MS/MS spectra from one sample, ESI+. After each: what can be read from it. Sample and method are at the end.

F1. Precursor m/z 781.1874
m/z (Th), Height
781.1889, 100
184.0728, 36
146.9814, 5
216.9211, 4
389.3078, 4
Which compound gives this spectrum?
Reads as siloxane background ion. This scan alone may not settle the call. Confidence 0.93. RT = 628 s

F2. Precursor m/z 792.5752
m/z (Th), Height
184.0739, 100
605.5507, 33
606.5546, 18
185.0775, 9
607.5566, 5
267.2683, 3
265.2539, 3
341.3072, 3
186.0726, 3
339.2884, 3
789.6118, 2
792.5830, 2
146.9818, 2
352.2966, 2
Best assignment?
Tentative composition C42H83NO10P+. This spectrum alone may not be enough to confirm it. Confidence 0.52. RT = 559 s.
Annotated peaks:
  792.5830 = C42H83NO10P+ precursor
  606.5546 = C35H77NO4P+
  605.5507 = C39H73O4+
  184.0739 = C5H15NO4P+

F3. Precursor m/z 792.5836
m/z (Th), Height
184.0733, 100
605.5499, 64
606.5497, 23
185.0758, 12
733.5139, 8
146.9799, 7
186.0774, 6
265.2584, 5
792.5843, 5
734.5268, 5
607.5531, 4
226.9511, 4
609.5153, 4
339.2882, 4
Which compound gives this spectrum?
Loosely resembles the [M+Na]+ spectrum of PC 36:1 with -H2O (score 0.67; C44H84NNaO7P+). RT = 589 s

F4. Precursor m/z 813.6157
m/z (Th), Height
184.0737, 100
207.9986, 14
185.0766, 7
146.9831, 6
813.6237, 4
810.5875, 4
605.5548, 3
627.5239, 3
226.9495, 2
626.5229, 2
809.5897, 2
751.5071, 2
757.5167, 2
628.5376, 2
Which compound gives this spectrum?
Tentative composition C45H86N2O8P+. This ion alone may not settle the call. Confidence 0.65. RT = 603 s.
Annotated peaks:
  184.0737 = C5H15NO4P+
  146.9831 = C4H4O4P+

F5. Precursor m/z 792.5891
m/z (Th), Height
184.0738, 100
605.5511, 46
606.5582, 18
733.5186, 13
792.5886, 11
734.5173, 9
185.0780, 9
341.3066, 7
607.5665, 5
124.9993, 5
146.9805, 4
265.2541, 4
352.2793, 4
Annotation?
Tentatively the lipid PC O-38:6 (C46H82NO7P, [M+H]+). This scan alone may not settle the call. Confidence 0.64. RT = 601 s.
Annotated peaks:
  792.5886 = C46H83NO7P+ precursor
  733.5186 = C43H74O7P+
  607.5665 = C39H75O4+
  605.5511 = C39H73O4+
  341.3066 = C21H41O3+
  184.0738 = C5H15NO4P+
  124.9993 = C2H6O4P+

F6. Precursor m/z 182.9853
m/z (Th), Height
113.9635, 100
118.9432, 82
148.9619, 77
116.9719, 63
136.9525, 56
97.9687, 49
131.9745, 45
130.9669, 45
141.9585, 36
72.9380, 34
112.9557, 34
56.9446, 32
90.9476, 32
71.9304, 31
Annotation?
Reads as inorganic or metal-containing ion. Confidence 0.80. RT = 797 s

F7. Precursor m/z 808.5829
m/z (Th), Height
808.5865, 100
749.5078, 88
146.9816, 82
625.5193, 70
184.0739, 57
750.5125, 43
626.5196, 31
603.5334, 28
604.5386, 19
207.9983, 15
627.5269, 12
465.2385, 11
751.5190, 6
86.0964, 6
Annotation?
The ion is C44H84NNaO8P+. Class: Glycerophospholipids. Confidence 0.95. RT = 536 s.
Annotated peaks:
  808.5865 = C44H84NNaO8P+ precursor
  749.5078 = C41H75NaO8P+
  465.2385 = C23H39NaO6P+
  207.9983 = C3H8NNaO6P+
  146.9816 = C2H5NaO4P+
  86.0964 = C5H12N+

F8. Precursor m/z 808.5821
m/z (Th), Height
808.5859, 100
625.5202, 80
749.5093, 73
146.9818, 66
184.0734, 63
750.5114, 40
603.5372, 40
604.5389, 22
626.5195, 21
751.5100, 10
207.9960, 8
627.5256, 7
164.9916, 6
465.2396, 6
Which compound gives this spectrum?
Tentatively the lipid PC 36:2 (C44H84NO8P, [M+Na]+). This ion alone may not settle the call. Confidence 0.62. RT = 503 s.
Annotated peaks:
  808.5859 = C44H84NNaO8P+ precursor
  751.5100 = C40H75NNaO8P+•
  749.5093 = C41H75NaO8P+
  465.2396 = C23H39NaO6P+
  164.9916 = C2H7NaO5P+
  146.9818 = C2H5NaO4P+

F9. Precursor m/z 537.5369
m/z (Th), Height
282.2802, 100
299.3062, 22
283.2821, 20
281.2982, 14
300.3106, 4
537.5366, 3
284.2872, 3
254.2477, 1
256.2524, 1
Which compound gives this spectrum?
Tentatively N-[2-(hexadecanoylamino)ethyl]hexadecanamide, CCCCCCCCCCCCCCCC(=O)NCCNC(=O)CCCCCCCCCCCCCCC or a related isomer (C34H68N2O2, [M+H]+). Class: Fatty Acyls. Confidence 0.68. RT = 715 s.
Annotated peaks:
  537.5366 = C34H69N2O2+ precursor
  299.3062 = C18H39N2O+
  282.2802 = C18H36NO+
Structure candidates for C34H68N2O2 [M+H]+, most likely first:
  N-[2-(hexadecanoylamino)ethyl]hexadecanamide, CCCCCCCCCCCCCCCC(=O)NCCNC(=O)CCCCCCCCCCCCCCC, p=68%
  something else, p=32%

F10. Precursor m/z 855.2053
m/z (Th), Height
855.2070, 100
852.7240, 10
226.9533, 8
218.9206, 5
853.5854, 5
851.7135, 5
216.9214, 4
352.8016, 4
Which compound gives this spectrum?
Reads as siloxane background ion. This scan alone may not settle the call. Confidence 0.93. RT = 654 s

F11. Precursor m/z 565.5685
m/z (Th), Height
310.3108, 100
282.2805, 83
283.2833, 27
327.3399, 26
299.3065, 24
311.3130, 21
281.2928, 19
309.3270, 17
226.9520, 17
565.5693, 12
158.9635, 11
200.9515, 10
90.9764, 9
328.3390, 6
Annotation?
Tentative composition C36H73N2O2+. This spectrum alone may not be enough to confirm it. Confidence 0.75. RT = 784 s.
Annotated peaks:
  565.5693 = C36H73N2O2+ precursor
  310.3108 = C20H40NO+
  309.3270 = C20H41N2+
  299.3065 = C18H39N2O+
  282.2805 = C18H36NO+
Structure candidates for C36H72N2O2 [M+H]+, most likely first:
  N-[2-(hexadecanoylamino)ethyl]octadecanamide, CCCCCCCCCCCCCCCCCC(=O)NCCNC(=O)CCCCCCCCCCCCCCC, p=10%
  CCCCCCCCCCCCCCCC(=O)NCCN(CC)C(=O)CCCCCCCCCCCCCCC (in silico), p=4%
  something else, p=86%

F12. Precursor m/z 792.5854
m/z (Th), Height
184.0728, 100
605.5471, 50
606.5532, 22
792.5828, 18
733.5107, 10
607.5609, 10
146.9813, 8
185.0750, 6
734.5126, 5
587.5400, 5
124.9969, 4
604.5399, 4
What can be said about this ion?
Losses from the precursor: C3H9N to 733.5107. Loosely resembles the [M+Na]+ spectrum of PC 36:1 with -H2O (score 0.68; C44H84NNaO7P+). RT = 609 s

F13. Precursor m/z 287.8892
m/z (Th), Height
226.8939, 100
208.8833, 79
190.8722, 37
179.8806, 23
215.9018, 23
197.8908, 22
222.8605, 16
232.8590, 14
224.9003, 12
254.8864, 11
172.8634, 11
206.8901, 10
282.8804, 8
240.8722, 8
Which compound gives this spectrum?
Reads as inorganic or metal-containing ion. Confidence 0.80. RT = 798 s

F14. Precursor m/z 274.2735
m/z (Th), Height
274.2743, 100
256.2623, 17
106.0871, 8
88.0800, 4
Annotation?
C16H36NO2+; most likely C16H35NO2 as [M+H]+. No structure assigned. Confidence 0.80. RT = 343 s.
Annotated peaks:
  274.2743 = C16H36NO2+ precursor
  256.2623 = C16H34NO+
  106.0871 = C4H12NO2+
Structure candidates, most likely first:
  Lauryldiethanolamine, CCCCCCCCCCCCN(CCO)CCO as [M+H]+, p=34%
  Palmitic acid, CCCCCCCCCCCCCCCC(=O)O as [M+NH4]+, p=23%
  something else, p=43%

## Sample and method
Source given for the study: food metagenome
MS platform: maXis
Extract: ethanol
Material: turkey
Method: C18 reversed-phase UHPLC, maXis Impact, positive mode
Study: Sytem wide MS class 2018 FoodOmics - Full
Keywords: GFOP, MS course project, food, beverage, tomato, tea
